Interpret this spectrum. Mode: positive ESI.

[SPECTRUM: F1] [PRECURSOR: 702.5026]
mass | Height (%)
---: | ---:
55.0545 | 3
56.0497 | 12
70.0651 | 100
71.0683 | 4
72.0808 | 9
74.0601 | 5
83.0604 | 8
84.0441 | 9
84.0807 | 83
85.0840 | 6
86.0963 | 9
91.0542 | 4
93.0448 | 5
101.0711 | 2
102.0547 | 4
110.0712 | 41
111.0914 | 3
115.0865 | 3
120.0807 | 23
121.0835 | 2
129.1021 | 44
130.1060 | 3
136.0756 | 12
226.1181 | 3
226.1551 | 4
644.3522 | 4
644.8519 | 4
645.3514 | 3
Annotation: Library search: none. No formula scored well. Fragments with one fitting formula: 136.0756 C8H10NO+, 129.1021 C6H13N2O+, 120.0807 C8H10N+, 110.0712 C5H8N3+, 93.0448 C5H5N2+, 86.0963 C5H12N+, 84.0807 C5H10N+, 84.0441 C4H6NO+, 83.0604 C4H7N2+, 72.0808 C4H10N+, 70.0651 C4H8N+, 56.0497 C3H6N+. Commonly read as 120.0807 (phenylalanine immonium), 110.0712 (histidine immonium), 84.0807 (lysine or pipecolate immonium), though other structures fit. Eluted at 3.8 min.

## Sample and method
Source: Mus musculus
Acquired on: Q Exactive
Study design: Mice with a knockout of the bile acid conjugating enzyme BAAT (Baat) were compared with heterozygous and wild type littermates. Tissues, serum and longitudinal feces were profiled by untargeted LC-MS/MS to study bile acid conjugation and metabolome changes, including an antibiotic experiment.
Sample metadata: genotype: Baat knockout; extract: 70% methanol; material: jejunum
Study: BAAT knockout mouse metabolome
